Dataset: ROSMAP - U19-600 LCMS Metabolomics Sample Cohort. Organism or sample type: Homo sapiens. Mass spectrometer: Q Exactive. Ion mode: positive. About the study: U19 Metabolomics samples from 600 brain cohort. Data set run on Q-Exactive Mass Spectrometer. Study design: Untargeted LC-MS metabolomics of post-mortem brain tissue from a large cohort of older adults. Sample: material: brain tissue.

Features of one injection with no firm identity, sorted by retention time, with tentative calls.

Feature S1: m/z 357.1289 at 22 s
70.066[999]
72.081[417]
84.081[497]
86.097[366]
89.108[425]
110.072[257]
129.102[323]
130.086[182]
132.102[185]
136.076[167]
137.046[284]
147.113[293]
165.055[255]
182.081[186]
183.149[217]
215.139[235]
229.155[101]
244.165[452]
By mass alone: 147.113 C6H15N2O2+, 137.046 C5H5N4O+, 136.076 C8H10NO+, 132.102 C6H14NO2+, 130.086 C6H12NO2+, 129.102 C6H13N2O+, 110.072 C5H8N3+, 89.108 C4H13N2+, 86.097 C5H12N+, 84.081 C5H10N+. Often a marker: 136.076 (tyrosine immonium), 110.072 (histidine immonium), 86.097 (leucine or isoleucine immonium); isomers are possible. Formula: undetermined. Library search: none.

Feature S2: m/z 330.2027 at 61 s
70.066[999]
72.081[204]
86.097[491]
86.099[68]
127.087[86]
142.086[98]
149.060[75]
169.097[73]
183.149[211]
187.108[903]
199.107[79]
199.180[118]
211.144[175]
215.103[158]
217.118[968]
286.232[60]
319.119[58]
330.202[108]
Tentatively Ile-Pro-Thr, CCC(C)C(N)C(=O)N1CCCC1C(=O)NC(C(=O)O)C(C)O or a related isomer (C15H27N3O5, [M+H]+). Likely class: Carboxylic acids and derivatives.
Fragment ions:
  m/z 330.202 C15H28N3O5+ (precursor)
  m/z 217.118 C9H17N2O4+
  m/z 215.103 C9H15N2O4+
  m/z 211.144 C11H19N2O2+
  m/z 199.180 C11H23N2O+
  m/z 199.107 C9H15N2O3+
  m/z 187.108 C8H15N2O3+
  m/z 183.149 C10H19N2O+
  m/z 169.097 C8H13N2O2+
  m/z 149.060 C9H9O2+
  m/z 142.086 C7H12NO2+
  m/z 127.087 C6H11N2O+
  m/z 86.097 C5H12N+
  m/z 72.081 C4H10N+
  m/z 70.066 C4H8N+

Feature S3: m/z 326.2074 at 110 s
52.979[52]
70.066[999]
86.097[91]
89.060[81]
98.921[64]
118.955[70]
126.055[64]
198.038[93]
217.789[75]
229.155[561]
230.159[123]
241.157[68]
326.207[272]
Tentatively Pro-Pro-Ile, CCC(C)C(NC(=O)C1CCCN1C(=O)C1CCCN1)C(=O)O or a related isomer (C16H27N3O4, [M+H]+).
Fragment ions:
  m/z 326.207 C16H28N3O4+ (precursor)
  m/z 229.155 C11H21N2O3+ (loss of C5H7NO)
  m/z 126.055 C6H8NO2+
  m/z 86.097 C5H12N+
  m/z 70.066 C4H8N+
Ranked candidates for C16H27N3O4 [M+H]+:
  Pro-Pro-Ile, CCC(C)C(NC(=O)C1CCCN1C(=O)C1CCCN1)C(=O)O (9%)
  Pro-Pro-Leu, CC(C)CC(NC(=O)C1CCCN1C(=O)C1CCCN1)C(=O)O (8%)
  something else (83%)
